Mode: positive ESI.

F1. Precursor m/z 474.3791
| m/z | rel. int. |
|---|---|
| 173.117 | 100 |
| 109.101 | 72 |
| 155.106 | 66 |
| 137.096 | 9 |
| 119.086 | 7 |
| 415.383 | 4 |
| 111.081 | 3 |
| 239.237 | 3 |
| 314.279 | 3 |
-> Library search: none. Formula: undetermined. Fragments with one fitting formula: 173.117 C9H17O3+, 155.106 C9H15O2+, 137.096 C9H13O+, 119.086 C9H11+, 109.101 C8H13+. Eluted at 7.1 min.

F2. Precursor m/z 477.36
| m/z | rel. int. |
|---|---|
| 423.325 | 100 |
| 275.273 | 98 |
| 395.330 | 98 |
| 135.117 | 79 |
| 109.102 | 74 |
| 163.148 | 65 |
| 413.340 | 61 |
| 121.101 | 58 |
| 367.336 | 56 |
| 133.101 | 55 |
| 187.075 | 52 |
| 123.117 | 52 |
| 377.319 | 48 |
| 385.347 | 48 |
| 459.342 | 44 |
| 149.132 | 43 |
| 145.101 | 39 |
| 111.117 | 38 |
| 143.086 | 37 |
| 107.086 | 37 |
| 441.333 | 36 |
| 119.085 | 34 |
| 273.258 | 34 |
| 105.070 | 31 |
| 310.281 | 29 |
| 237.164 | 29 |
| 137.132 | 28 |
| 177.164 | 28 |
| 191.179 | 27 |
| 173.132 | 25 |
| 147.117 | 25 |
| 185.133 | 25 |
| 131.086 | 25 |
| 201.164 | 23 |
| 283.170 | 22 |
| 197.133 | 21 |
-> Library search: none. Formula: undetermined. Fragments with one fitting formula: 173.132 C13H17+, 163.148 C12H19+, 149.132 C11H17+, 147.117 C11H15+, 145.101 C11H13+, 143.086 C11H11+, 137.132 C10H17+, 135.117 C10H15+, 133.101 C10H13+, 131.086 C10H11+, 123.117 C9H15+, 119.085 C9H11+, 111.117 C8H15+, 109.102 C8H13+, 107.086 C8H11+, 105.070 C8H9+. Eluted at 7.1 min.

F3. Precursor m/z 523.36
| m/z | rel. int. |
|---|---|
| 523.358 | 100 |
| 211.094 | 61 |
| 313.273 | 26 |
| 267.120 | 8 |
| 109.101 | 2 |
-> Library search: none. Formula: undetermined. Eluted at 7.1 min.

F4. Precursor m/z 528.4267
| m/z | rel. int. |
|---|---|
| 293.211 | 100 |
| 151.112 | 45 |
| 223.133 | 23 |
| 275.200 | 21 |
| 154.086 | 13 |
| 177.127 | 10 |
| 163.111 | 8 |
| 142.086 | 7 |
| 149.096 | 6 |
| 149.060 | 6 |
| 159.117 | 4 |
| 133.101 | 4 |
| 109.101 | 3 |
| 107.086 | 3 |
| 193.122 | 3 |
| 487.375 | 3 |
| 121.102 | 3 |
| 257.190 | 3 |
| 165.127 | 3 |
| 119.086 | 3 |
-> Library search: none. Formula: undetermined. Fragments with one fitting formula: 154.086 C8H12NO2+, 151.112 C10H15O+, 149.096 C10H13O+, 142.086 C7H12NO2+. Eluted at 7.0 min.

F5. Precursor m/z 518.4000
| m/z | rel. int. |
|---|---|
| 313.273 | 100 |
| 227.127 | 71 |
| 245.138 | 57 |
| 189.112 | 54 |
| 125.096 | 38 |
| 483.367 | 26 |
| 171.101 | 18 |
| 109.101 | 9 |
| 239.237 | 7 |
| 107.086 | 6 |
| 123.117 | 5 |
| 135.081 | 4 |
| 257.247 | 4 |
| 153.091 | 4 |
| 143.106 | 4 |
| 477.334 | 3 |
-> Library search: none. Formula: undetermined. Fragments with one fitting formula: 171.101 C9H15O3+, 125.096 C8H13O+, 109.101 C8H13+, 107.086 C8H11+. Eluted at 7.1 min.

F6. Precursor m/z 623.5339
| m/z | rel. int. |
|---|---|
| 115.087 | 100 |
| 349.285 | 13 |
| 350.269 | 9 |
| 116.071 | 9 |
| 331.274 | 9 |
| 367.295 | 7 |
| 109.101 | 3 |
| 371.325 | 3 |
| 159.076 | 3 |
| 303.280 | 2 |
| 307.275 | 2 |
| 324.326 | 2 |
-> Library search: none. Formula: undetermined. Fragments with one fitting formula: 116.071 C5H10NO2+, 115.087 C5H11N2O+. Eluted at 7.2 min.

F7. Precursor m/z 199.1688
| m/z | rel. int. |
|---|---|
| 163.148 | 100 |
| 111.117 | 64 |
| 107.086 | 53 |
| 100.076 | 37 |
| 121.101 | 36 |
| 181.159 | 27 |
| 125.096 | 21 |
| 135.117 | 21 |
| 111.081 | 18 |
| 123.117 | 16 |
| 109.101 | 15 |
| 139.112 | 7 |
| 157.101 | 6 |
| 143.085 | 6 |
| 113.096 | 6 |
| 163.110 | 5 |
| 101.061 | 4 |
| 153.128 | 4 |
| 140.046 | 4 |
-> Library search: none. Formula: undetermined. Fragments with one fitting formula: 139.112 C9H15O+, 125.096 C8H13O+, 123.117 C9H15+, 113.096 C7H13O+, 111.117 C8H15+, 111.081 C7H11O+, 109.101 C8H13+. Eluted at 7.0 min.

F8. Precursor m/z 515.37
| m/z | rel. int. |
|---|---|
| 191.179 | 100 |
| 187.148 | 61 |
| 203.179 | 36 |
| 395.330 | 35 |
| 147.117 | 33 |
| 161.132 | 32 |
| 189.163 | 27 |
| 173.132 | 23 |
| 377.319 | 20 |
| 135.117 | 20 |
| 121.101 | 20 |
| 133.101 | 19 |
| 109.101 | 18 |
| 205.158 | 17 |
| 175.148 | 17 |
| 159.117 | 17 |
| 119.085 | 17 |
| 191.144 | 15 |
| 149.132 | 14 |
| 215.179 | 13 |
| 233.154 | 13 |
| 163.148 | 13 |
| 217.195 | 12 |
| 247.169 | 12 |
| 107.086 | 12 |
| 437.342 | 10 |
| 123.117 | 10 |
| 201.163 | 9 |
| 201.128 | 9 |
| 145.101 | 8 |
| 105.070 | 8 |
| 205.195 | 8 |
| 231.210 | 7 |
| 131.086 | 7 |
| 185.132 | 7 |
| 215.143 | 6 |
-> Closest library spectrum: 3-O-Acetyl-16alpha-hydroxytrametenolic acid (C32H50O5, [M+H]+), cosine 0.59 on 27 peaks; too weak to name it. Formula: undetermined. Fragments with one fitting formula: 173.132 C13H17+, 163.148 C12H19+, 161.132 C12H17+, 159.117 C12H15+, 149.132 C11H17+, 147.117 C11H15+, 145.101 C11H13+, 135.117 C10H15+, 133.101 C10H13+, 131.086 C10H11+, 123.117 C9H15+, 119.085 C9H11+, 109.101 C8H13+, 107.086 C8H11+, 105.070 C8H9+. Eluted at 7.2 min.

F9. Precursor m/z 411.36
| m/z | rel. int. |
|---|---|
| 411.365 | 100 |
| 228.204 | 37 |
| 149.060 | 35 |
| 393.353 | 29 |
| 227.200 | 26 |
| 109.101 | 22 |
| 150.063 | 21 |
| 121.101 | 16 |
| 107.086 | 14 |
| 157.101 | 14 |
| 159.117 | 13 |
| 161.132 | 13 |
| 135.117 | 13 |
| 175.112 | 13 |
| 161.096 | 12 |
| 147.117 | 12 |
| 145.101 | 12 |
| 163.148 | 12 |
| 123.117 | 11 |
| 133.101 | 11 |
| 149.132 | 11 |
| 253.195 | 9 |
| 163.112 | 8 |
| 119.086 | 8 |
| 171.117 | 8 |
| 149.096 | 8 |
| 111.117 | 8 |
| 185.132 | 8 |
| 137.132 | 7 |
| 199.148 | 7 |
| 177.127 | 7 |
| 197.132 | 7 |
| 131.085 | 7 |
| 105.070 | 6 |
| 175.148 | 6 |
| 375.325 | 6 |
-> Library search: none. Formula: undetermined. Fragments with one fitting formula: 163.148 C12H19+, 163.112 C11H15O+, 161.132 C12H17+, 159.117 C12H15+, 157.101 C12H13+, 149.132 C11H17+, 149.096 C10H13O+, 147.117 C11H15+, 145.101 C11H13+, 137.132 C10H17+, 135.117 C10H15+, 133.101 C10H13+, 131.085 C10H11+, 123.117 C9H15+, 119.086 C9H11+, 111.117 C8H15+, 109.101 C8H13+, 107.086 C8H11+, 105.070 C8H9+. Eluted at 7.1 min.

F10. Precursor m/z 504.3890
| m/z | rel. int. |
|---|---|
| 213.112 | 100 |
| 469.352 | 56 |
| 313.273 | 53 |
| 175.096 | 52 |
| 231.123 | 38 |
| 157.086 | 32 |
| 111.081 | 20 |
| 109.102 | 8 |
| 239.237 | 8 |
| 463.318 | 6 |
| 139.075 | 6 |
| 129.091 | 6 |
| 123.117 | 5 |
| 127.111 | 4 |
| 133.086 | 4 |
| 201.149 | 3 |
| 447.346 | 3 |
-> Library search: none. Formula: undetermined. Fragments with one fitting formula: 157.086 C8H13O3+, 129.091 C7H13O2+, 111.081 C7H11O+, 109.102 C8H13+. Eluted at 7.0 min.

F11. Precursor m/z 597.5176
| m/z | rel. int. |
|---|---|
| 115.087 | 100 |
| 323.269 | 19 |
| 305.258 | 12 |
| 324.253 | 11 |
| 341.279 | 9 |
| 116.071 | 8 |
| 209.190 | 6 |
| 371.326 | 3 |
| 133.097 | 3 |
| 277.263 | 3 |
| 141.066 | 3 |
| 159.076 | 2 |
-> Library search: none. Formula: undetermined. Fragments with one fitting formula: 116.071 C5H10NO2+, 115.087 C5H11N2O+. Eluted at 7.0 min.

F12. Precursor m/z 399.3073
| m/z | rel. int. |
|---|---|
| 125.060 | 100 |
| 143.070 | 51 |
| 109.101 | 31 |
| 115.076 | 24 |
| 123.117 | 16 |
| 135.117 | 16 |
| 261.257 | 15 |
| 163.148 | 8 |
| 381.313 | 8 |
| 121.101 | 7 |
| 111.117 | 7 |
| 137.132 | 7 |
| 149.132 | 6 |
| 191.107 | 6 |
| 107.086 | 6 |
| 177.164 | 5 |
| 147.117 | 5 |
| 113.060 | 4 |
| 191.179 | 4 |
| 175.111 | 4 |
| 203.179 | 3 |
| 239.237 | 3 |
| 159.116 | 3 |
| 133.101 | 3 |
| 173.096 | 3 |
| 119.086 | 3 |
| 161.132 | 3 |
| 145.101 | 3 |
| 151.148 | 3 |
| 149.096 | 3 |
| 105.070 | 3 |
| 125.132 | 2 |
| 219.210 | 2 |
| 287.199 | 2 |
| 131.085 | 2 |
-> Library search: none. Formula: undetermined. Fragments with one fitting formula: 163.148 C12H19+, 149.132 C11H17+, 143.070 C7H11O3+, 137.132 C10H17+, 135.117 C10H15+, 125.060 C7H9O2+, 123.117 C9H15+, 115.076 C6H11O2+, 111.117 C8H15+, 109.101 C8H13+, 107.086 C8H11+. Eluted at 7.0 min.

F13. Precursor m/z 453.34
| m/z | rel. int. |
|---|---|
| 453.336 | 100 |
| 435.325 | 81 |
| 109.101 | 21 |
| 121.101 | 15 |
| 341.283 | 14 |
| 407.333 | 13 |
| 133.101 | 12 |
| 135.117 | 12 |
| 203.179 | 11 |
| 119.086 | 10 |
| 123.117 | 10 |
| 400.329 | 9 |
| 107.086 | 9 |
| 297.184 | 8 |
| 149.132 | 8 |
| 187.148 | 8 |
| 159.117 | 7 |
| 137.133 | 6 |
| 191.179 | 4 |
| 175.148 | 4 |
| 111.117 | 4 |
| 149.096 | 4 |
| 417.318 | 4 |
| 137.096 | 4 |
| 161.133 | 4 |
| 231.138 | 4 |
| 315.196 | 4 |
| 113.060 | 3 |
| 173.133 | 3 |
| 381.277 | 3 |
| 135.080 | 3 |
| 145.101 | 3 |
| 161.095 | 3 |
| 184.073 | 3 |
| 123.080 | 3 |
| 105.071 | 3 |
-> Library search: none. Formula: undetermined. Fragments with one fitting formula: 159.117 C12H15+, 149.132 C11H17+, 137.133 C10H17+, 135.117 C10H15+, 133.101 C10H13+, 123.117 C9H15+, 119.086 C9H11+, 111.117 C8H15+, 109.101 C8H13+, 107.086 C8H11+. Eluted at 7.1 min.

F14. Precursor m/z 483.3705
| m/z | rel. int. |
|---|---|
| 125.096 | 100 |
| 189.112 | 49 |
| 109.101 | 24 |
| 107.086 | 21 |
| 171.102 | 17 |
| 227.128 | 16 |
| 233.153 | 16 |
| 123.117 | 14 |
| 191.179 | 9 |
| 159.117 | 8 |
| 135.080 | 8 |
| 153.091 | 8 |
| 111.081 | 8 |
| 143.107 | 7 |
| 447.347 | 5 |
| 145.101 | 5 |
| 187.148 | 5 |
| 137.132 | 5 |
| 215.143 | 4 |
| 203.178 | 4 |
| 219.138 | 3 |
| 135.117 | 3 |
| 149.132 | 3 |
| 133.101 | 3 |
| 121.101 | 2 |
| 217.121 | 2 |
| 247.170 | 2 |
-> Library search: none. Formula: undetermined. Fragments with one fitting formula: 171.102 C9H15O3+, 159.117 C12H15+, 153.091 C9H13O2+, 145.101 C11H13+, 143.107 C8H15O2+, 135.080 C9H11O+, 125.096 C8H13O+, 123.117 C9H15+, 111.081 C7H11O+, 109.101 C8H13+, 107.086 C8H11+. Eluted at 7.1 min.

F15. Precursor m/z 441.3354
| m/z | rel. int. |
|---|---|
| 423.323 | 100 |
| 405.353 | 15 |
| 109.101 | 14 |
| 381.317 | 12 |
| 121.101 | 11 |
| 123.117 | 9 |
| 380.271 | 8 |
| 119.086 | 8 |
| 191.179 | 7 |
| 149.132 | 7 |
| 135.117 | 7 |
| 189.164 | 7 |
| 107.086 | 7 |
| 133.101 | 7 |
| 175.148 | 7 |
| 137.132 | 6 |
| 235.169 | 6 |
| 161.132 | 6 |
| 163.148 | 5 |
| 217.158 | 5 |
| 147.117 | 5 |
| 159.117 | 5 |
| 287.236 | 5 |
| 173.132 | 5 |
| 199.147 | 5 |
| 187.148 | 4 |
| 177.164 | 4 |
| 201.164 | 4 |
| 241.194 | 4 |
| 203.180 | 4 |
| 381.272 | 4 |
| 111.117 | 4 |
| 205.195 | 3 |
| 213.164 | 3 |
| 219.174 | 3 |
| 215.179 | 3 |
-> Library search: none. Formula: undetermined. Fragments with one fitting formula: 163.148 C12H19+, 161.132 C12H17+, 149.132 C11H17+, 137.132 C10H17+, 135.117 C10H15+, 133.101 C10H13+, 123.117 C9H15+, 119.086 C9H11+, 109.101 C8H13+, 107.086 C8H11+. Eluted at 7.1 min.

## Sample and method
Listed for the study as a whole: Homo sapiens, Felis catus
Mass spectrometer: qExactive
Study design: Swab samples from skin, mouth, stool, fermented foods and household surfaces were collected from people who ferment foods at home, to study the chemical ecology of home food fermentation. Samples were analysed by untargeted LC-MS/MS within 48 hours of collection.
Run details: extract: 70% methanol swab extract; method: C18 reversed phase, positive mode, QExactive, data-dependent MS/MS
Title: Fermentation Festival Samples GNPS
